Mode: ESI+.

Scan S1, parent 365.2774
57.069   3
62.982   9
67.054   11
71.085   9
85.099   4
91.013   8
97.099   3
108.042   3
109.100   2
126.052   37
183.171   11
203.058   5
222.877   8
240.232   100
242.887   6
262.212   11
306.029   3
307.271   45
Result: [M+Na]+ of C19H38N2O3; probably Lauramidopropyl betaine, CCCCCCCCCCCC(=O)NCCC[N+](C)(C)CC(=O)[O-] or a near isomer. Class: Carboxylic acids and derivatives. Confidence 0.83. Elutes at 6.2 min.
Possible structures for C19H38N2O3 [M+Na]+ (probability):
  Lauramidopropyl betaine, CCCCCCCCCCCC(=O)NCCC[N+](C)(C)CC(=O)[O-]: 0.83
  something else: 0.17
Annotated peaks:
  262.212 C15H29NNaO+
  240.232 C15H30NO+
  126.052 C4H9NNaO2+
  71.085 C5H11+
  67.054 C5H7+

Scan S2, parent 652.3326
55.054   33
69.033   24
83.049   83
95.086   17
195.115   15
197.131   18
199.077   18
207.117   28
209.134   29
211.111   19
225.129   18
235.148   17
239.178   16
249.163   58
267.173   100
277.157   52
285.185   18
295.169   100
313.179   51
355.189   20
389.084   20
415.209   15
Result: Tentative composition C33H50NO12+. Confidence 0.58. Elutes at 5.9 min.
Annotated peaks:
  415.209 C24H31O6+
  355.189 C22H27O4+
  313.179 C20H25O3+
  295.169 C20H23O2+
  285.185 C19H25O2+
  277.157 C20H21O+
  267.173 C19H23O+
  249.163 C19H21+
  239.178 C18H23+
  235.148 C18H19+
  225.129 C16H17O+
  211.111 C15H15O+
  209.134 C16H17+
  207.117 C16H15+
  199.077 C13H11O2+
  197.131 C15H17+
  95.086 C7H11+
  83.049 C5H7O+
  69.033 C4H5O+
  55.054 C4H7+

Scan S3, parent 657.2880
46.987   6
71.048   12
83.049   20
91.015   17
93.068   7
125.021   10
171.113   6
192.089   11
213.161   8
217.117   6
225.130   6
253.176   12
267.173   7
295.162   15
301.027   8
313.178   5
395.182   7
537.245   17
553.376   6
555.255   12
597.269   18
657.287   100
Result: C33H46NaO12+; most likely C33H46O12 as [M+Na]+. No structure assigned. A better scan would help confirm this. Confidence 0.92. Elutes at 6.1 min.
Annotated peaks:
  657.287 C33H46NaO12+ precursor
  253.176 C13H26NaO3+
  125.021 C4H6NaO3+
  91.015 C4H4NaO+
  83.049 C5H7O+
  71.048 C4H7O+

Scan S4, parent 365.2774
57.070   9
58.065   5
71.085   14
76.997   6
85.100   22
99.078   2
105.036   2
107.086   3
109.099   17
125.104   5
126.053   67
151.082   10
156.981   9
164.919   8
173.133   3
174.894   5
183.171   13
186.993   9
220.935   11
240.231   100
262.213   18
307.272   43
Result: [M+Na]+ of C19H38N2O3; probably Lauramidopropyl betaine, CCCCCCCCCCCC(=O)NCCC[N+](C)(C)CC(=O)[O-] or a near isomer. Class: Carboxylic acids and derivatives. Confidence 0.83. Elutes at 6.1 min.
Possible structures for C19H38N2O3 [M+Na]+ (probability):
  Lauramidopropyl betaine, CCCCCCCCCCCC(=O)NCCC[N+](C)(C)CC(=O)[O-]: 0.83
  something else: 0.17
Annotated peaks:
  262.213 C15H29NNaO+
  240.231 C15H30NO+
  126.053 C4H9NNaO2+
  125.104 C5H14N2Na+
  85.100 C6H13+
  71.085 C5H11+
  58.065 C3H8N+
  57.070 C4H9+

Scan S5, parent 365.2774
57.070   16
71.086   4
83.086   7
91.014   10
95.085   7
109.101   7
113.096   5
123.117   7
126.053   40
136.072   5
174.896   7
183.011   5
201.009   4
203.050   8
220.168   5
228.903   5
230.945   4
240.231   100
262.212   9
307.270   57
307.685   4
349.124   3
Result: [M+Na]+ of C19H38N2O3; probably Lauramidopropyl betaine, CCCCCCCCCCCC(=O)NCCC[N+](C)(C)CC(=O)[O-] or a near isomer. Class: Carboxylic acids and derivatives. Confidence 0.82. Elutes at 6.2 min.
Possible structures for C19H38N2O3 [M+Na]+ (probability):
  Lauramidopropyl betaine, CCCCCCCCCCCC(=O)NCCC[N+](C)(C)CC(=O)[O-]: 0.82
  something else: 0.18
Annotated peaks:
  307.270 C17H36N2NaO+ loss of C2H2O2
  262.212 C15H29NNaO+
  240.231 C15H30NO+
  220.168 C12H23NNaO+
  136.072 C6H11NNaO+
  126.053 C4H9NNaO2+
  123.117 C9H15+
  113.096 C7H13O+
  109.101 C8H13+
  95.085 C7H11+
  83.086 C6H11+
  71.086 C5H11+
  57.070 C4H9+

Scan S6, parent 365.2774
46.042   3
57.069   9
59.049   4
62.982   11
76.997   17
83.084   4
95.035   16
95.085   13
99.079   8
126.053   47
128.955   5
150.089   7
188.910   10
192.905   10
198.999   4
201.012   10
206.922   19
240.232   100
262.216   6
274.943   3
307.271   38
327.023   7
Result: [M+Na]+ of C19H38N2O3; probably Lauramidopropyl betaine, CCCCCCCCCCCC(=O)NCCC[N+](C)(C)CC(=O)[O-] or a near isomer. Confidence 0.79. Elutes at 6.0 min.
Possible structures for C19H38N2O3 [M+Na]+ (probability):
  Lauramidopropyl betaine, CCCCCCCCCCCC(=O)NCCC[N+](C)(C)CC(=O)[O-]: 0.79
  something else: 0.21
Annotated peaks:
  307.271 C17H36N2NaO+ loss of C2H2O2
  240.232 C15H30NO+
  150.089 C7H13NNaO+
  126.053 C4H9NNaO2+
  99.079 C6H11O+
  95.085 C7H11+
  59.049 C3H7O+
  57.069 C4H9+

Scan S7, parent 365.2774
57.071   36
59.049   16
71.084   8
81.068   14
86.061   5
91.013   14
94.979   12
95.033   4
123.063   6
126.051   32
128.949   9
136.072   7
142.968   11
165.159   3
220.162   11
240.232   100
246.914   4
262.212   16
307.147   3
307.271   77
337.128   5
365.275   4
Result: [M+Na]+ of C19H38N2O3; probably Lauramidopropyl betaine, CCCCCCCCCCCC(=O)NCCC[N+](C)(C)CC(=O)[O-] or a near isomer. Class: Carboxylic acids and derivatives. Confidence 0.81. Elutes at 6.0 min.
Possible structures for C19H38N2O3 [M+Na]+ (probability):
  Lauramidopropyl betaine, CCCCCCCCCCCC(=O)NCCC[N+](C)(C)CC(=O)[O-]: 0.81
  something else: 0.19
Annotated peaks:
  365.275 C19H38N2NaO3+ precursor
  307.271 C17H36N2NaO+ loss of C2H2O2
  262.212 C15H29NNaO+
  240.232 C15H30NO+
  136.072 C6H11NNaO+
  126.051 C4H9NNaO2+
  86.061 C4H8NO+
  71.084 C5H11+
  59.049 C3H7O+
  57.071 C4H9+

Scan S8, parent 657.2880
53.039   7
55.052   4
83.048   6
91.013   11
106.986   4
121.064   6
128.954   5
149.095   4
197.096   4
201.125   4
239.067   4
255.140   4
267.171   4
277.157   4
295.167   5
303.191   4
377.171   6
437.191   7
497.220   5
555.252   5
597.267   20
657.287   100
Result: C33H46NaO12+; most likely C33H46O12 as [M+Na]+. No structure assigned. A better scan would help confirm this. Confidence 0.92. Elutes at 6.1 min.
Annotated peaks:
  657.287 C33H46NaO12+ precursor
  597.267 C31H42NaO10+ loss of C2H4O2
  555.252 C29H40NaO9+
  497.220 C28H33O8+
  437.191 C24H30NaO6+
  303.191 C17H28NaO3+
  267.171 C17H24NaO+
  255.140 C17H19O2+
  239.067 C13H12NaO3+
  201.125 C12H18NaO+
  197.096 C14H13O+
  121.064 C8H9O+
  53.039 C4H5+

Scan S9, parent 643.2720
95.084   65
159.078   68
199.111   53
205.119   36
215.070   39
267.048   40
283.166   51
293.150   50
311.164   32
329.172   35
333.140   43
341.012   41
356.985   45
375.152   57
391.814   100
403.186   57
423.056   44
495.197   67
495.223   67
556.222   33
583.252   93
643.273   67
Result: Tentative composition C32H44NaO12+. Confidence 0.57. Elutes at 6.1 min.
Possible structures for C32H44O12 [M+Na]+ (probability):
  Scilliroside, CC(=O)OC1CC2(O)C(CCC3(C)C(c4ccc(=O)oc4)CCC32O)C2(C)CCC(OC3OC(CO)C(O)C(O)C3O)C=C12: 0.30
  something else: 0.70
Annotated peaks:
  643.273 C32H44NaO12+ precursor
  583.252 C30H40NaO10+ loss of C2H4O2
  495.197 C26H32NaO8+
  403.186 C24H28NaO4+
  375.152 C13H27O12+
  333.140 C11H25O11+
  293.150 C18H22NaO2+
  205.119 C11H18NaO2+
  159.078 C9H12NaO+

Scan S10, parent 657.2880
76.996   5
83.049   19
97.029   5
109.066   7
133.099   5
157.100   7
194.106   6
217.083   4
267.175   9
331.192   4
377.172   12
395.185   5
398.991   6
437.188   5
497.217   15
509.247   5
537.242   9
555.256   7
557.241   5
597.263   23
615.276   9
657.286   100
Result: C33H46NaO12+; most likely C33H46O12 as [M+Na]+. No structure assigned. A better scan would help confirm this. Confidence 0.92. Elutes at 6.1 min.
Annotated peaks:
  657.286 C33H46NaO12+ precursor
  615.276 C31H44NaO11+ loss of C2H2O
  597.263 C31H42NaO10+ loss of C2H4O2
  537.242 C29H38NaO8+
  509.247 C28H38NaO7+
  331.192 C20H27O4+
  267.175 C19H23O+
  217.083 C11H14NaO3+
  109.066 C7H9O+
  97.029 C5H5O2+
  83.049 C5H7O+

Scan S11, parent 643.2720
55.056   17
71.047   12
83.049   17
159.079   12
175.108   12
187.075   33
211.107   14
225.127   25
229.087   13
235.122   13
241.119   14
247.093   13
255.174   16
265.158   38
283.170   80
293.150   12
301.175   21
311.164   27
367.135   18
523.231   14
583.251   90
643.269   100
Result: [M+Na]+ of C32H44O12; probably C=C1C(OC(C)=O)C(OC(=O)C(C)C)C(=O)C(C)(C)C=CC(C)C(=O)C2(OC(C)=O)CC(C)C(OC(C)=O)C2C1OC(C)=O or a near isomer. A better scan would help confirm this. Confidence 0.73. Elutes at 5.9 min.
Possible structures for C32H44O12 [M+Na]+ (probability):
  C=C1C(OC(C)=O)C(OC(=O)C(C)C)C(=O)C(C)(C)C=CC(C)C(=O)C2(OC(C)=O)CC(C)C(OC(C)=O)C2C1OC(C)=O: 0.20
  C=C1C(OC(C)=O)CC(=O)C(C)(C)C=CC(C)C(=O)C2(OC(C)=O)CC(C)(OC(=O)C(C)C)C(OC(C)=O)C2C1OC(C)=O: 0.03
  something else: 0.77
Annotated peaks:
  643.269 C32H44NaO12+ precursor
  583.251 C30H40NaO10+ loss of C2H4O2
  367.135 C16H24NaO8+
  301.175 C17H26NaO3+
  293.150 C18H22NaO2+
  247.093 C12H16NaO4+
  241.119 C14H18NaO2+
  229.087 C14H13O3+
  175.108 C10H16NaO+
  83.049 C5H7O+

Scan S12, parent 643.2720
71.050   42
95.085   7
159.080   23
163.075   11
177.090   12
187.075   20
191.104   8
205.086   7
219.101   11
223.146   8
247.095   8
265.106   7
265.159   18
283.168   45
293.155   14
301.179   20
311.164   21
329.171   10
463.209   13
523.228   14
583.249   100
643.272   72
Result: [M+Na]+ of C32H44O12; probably C=C1C(OC(C)=O)C(OC(=O)C(C)C)C(=O)C(C)(C)C=CC(C)C(=O)C2(OC(C)=O)CC(C)C(OC(C)=O)C2C1OC(C)=O or a near isomer. Confidence 0.76. Elutes at 5.9 min.
Possible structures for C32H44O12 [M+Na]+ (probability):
  C=C1C(OC(C)=O)C(OC(=O)C(C)C)C(=O)C(C)(C)C=CC(C)C(=O)C2(OC(C)=O)CC(C)C(OC(C)=O)C2C1OC(C)=O: 0.22
  C=C1C(OC(C)=O)CC(=O)C(C)(C)C=CC(C)C(=O)C2(OC(C)=O)CC(C)(OC(=O)C(C)C)C(OC(C)=O)C2C1OC(C)=O: 0.04
  something else: 0.74
Annotated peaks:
  643.272 C32H44NaO12+ precursor
  583.249 C30H40NaO10+ loss of C2H4O2
  463.209 C26H32NaO6+
  329.171 C18H26NaO4+
  293.155 C20H21O2+
  205.086 C12H13O3+
  191.104 C10H16NaO2+
  187.075 C12H11O2+
  163.075 C10H11O2+
  159.080 C11H11O+
  95.085 C7H11+
  71.050 C4H7O+

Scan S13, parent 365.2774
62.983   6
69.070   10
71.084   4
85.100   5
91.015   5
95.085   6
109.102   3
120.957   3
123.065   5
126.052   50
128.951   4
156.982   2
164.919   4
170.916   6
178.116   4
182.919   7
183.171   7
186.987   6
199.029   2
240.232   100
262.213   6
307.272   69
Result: [M+Na]+ of C19H38N2O3; probably Lauramidopropyl betaine, CCCCCCCCCCCC(=O)NCCC[N+](C)(C)CC(=O)[O-] or a near isomer. Class: Carboxylic acids and derivatives. Confidence 0.83. Elutes at 6.1 min.
Possible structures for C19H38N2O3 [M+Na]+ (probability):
  Lauramidopropyl betaine, CCCCCCCCCCCC(=O)NCCC[N+](C)(C)CC(=O)[O-]: 0.83
  something else: 0.17
Annotated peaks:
  262.213 C15H29NNaO+
  240.232 C15H30NO+
  126.052 C4H9NNaO2+
  85.100 C6H13+
  69.070 C5H9+
  62.983 C2NaO+

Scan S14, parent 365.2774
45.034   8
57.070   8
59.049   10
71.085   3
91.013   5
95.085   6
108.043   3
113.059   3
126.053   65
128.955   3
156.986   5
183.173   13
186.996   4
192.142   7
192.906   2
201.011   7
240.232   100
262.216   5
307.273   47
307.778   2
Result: [M+Na]+ of C19H38N2O3; probably Lauramidopropyl betaine, CCCCCCCCCCCC(=O)NCCC[N+](C)(C)CC(=O)[O-] or a near isomer. Class: Carboxylic acids and derivatives. Confidence 0.82. Elutes at 6.1 min.
Possible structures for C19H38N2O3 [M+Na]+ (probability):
  Lauramidopropyl betaine, CCCCCCCCCCCC(=O)NCCC[N+](C)(C)CC(=O)[O-]: 0.82
  something else: 0.18
Annotated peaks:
  240.232 C15H30NO+
  183.173 C12H23O+
  126.053 C4H9NNaO2+
  95.085 C7H11+
  59.049 C3H7O+
  57.070 C4H9+
  45.034 C2H5O+

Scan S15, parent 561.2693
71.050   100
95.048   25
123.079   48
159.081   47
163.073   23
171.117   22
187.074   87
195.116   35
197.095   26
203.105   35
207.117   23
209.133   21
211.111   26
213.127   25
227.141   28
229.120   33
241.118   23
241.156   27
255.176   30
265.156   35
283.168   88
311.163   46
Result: Tentative composition C30H41O10+. A better scan would help confirm this. Confidence 0.80. Elutes at 5.9 min.
Annotated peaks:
  311.163 C20H23O3+
  283.168 C19H23O2+
  255.176 C18H23O+
  227.141 C16H19O+
  213.127 C15H17O+
  211.111 C15H15O+
  209.133 C16H17+
  207.117 C16H15+
  203.105 C13H15O2+
  197.095 C14H13O+
  195.116 C15H15+
  187.074 C12H11O2+
  171.117 C13H15+
  159.081 C11H11O+
  123.079 C8H11O+
  95.048 C6H7O+
  71.050 C4H7O+

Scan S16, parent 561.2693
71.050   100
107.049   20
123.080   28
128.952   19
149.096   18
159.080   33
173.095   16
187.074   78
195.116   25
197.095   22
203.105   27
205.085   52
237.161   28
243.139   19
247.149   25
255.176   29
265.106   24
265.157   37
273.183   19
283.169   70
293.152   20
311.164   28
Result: Tentative composition C30H41O10+. Confidence 0.81. Elutes at 5.9 min.
Annotated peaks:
  311.164 C20H23O3+
  293.152 C20H21O2+
  283.169 C19H23O2+
  273.183 C18H25O2+
  265.157 C19H21O+
  265.106 C14H17O5+
  255.176 C18H23O+
  247.149 C19H19+
  243.139 C16H19O2+
  205.085 C12H13O3+
  203.105 C13H15O2+
  197.095 C14H13O+
  195.116 C15H15+
  187.074 C12H11O2+
  173.095 C12H13O+
  159.080 C11H11O+
  149.096 C10H13O+
  123.080 C8H11O+
  107.049 C7H7O+
  71.050 C4H7O+

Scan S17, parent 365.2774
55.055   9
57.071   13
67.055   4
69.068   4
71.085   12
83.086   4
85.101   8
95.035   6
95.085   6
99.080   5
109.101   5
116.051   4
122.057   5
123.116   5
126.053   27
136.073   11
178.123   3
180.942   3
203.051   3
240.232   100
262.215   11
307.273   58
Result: [M+Na]+ of C19H38N2O3; probably Lauramidopropyl betaine, CCCCCCCCCCCC(=O)NCCC[N+](C)(C)CC(=O)[O-] or a near isomer. Class: Carboxylic acids and derivatives. Confidence 0.83. Elutes at 6.1 min.
Possible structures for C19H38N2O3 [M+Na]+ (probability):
  Lauramidopropyl betaine, CCCCCCCCCCCC(=O)NCCC[N+](C)(C)CC(=O)[O-]: 0.83
  something else: 0.17
Annotated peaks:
  240.232 C15H30NO+
  136.073 C6H11NNaO+
  126.053 C4H9NNaO2+
  123.116 C9H15+
  122.057 C5H9NNaO+
  109.101 C8H13+
  99.080 C6H11O+
  95.085 C7H11+
  85.101 C6H13+
  83.086 C6H11+
  71.085 C5H11+
  69.068 C5H9+
  57.071 C4H9+
  55.055 C4H7+

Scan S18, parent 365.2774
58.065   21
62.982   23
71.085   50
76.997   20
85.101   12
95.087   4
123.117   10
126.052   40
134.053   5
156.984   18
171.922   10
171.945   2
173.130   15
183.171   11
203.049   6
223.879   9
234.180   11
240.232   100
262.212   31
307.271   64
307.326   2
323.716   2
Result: [M+Na]+ of C19H38N2O3; probably Lauramidopropyl betaine, CCCCCCCCCCCC(=O)NCCC[N+](C)(C)CC(=O)[O-] or a near isomer. Class: Carboxylic acids and derivatives. Confidence 0.80. Elutes at 6.0 min.
Possible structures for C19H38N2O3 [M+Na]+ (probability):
  Lauramidopropyl betaine, CCCCCCCCCCCC(=O)NCCC[N+](C)(C)CC(=O)[O-]: 0.80
  something else: 0.20
Annotated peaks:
  307.271 C17H36N2NaO+ loss of C2H2O2
  262.212 C15H29NNaO+
  240.232 C15H30NO+
  126.052 C4H9NNaO2+
  123.117 C9H15+
  85.101 C6H13+
  71.085 C5H11+
  58.065 C3H8N+

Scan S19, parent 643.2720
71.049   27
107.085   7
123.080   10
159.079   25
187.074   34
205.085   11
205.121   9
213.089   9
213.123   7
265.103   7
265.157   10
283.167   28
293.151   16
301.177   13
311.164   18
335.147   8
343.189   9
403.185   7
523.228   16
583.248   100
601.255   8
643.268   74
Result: [M+Na]+ of C32H44O12; probably C=C1C(OC(C)=O)C(OC(=O)C(C)C)C(=O)C(C)(C)C=CC(C)C(=O)C2(OC(C)=O)CC(C)C(OC(C)=O)C2C1OC(C)=O or a near isomer. Confidence 0.77. Elutes at 5.9 min.
Possible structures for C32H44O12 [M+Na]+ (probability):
  C=C1C(OC(C)=O)C(OC(=O)C(C)C)C(=O)C(C)(C)C=CC(C)C(=O)C2(OC(C)=O)CC(C)C(OC(C)=O)C2C1OC(C)=O: 0.22
  C=C1C(OC(C)=O)CC(=O)C(C)(C)C=CC(C)C(=O)C2(OC(C)=O)CC(C)(OC(=O)C(C)C)C(OC(C)=O)C2C1OC(C)=O: 0.04
  something else: 0.74
Annotated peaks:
  643.268 C32H44NaO12+ precursor
  583.248 C30H40NaO10+ loss of C2H4O2
  301.177 C17H26NaO3+
  213.123 C13H18NaO+
  213.089 C12H14NaO2+
  123.080 C8H11O+
  107.085 C8H11+
  71.049 C4H7O+

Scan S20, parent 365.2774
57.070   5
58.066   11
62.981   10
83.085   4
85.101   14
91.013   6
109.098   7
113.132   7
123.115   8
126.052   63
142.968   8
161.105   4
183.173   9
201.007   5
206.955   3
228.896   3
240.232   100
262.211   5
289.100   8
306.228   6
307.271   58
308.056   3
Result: [M+Na]+ of C19H38N2O3; probably Lauramidopropyl betaine, CCCCCCCCCCCC(=O)NCCC[N+](C)(C)CC(=O)[O-] or a near isomer. Class: Carboxylic acids and derivatives. Confidence 0.82. Elutes at 6.0 min.
Possible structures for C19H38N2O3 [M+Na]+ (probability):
  Lauramidopropyl betaine, CCCCCCCCCCCC(=O)NCCC[N+](C)(C)CC(=O)[O-]: 0.82
  something else: 0.18
Annotated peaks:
  307.271 C17H36N2NaO+ loss of C2H2O2
  240.232 C15H30NO+
  183.173 C12H23O+
  161.105 C8H14N2Na+
  126.052 C4H9NNaO2+
  113.132 C8H17+
  85.101 C6H13+
  83.085 C6H11+
  58.066 C3H8N+
  57.070 C4H9+

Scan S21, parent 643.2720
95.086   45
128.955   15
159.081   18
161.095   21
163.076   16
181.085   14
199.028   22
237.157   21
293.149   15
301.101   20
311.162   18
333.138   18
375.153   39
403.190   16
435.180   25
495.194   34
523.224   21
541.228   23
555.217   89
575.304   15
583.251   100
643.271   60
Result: Tentative composition C32H44NaO12+. A better scan would help confirm this. Confidence 0.77. Elutes at 6.2 min.
Annotated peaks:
  643.271 C32H44NaO12+ precursor
  583.251 C30H40NaO10+ loss of C2H4O2
  555.217 C28H36NaO10+ loss of C4H8O2
  495.194 C26H32NaO8+
  403.190 C24H28NaO4+
  333.138 C11H25O11+
  293.149 C18H22NaO2+
  181.085 C10H13O3+
  163.076 C10H11O2+
  159.081 C11H11O+
  95.086 C7H11+

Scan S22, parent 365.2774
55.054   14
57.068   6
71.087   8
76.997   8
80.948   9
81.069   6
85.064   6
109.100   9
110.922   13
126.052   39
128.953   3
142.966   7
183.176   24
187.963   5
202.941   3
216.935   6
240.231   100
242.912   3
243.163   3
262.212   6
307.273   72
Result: [M+Na]+ of C19H38N2O3; probably Lauramidopropyl betaine, CCCCCCCCCCCC(=O)NCCC[N+](C)(C)CC(=O)[O-] or a near isomer. Class: Carboxylic acids and derivatives. Confidence 0.82. Elutes at 6.0 min.
Possible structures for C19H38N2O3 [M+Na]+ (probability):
  Lauramidopropyl betaine, CCCCCCCCCCCC(=O)NCCC[N+](C)(C)CC(=O)[O-]: 0.82
  something else: 0.18
Annotated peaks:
  262.212 C15H29NNaO+
  240.231 C15H30NO+
  126.052 C4H9NNaO2+
  109.100 C8H13+
  85.064 C5H9O+
  57.068 C4H9+
  55.054 C4H7+

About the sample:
Species: Euphorbia amygdaloides ssp semiperfoliata
Preparation in this study: Plant extract and fractions analysed by supercritical fluid chromatography (CO2 with ethanol) on an Agilent 6540 QTOF.
This injection: method: SFC-QTOF MS/MS, Agilent 6540, CO2 with ethanol
Study: SFC-MS/MS of extract and fractions from Euphorbia amygdaloides ssp semiperfoliata (Euphorbiaceae, plant)
Accession: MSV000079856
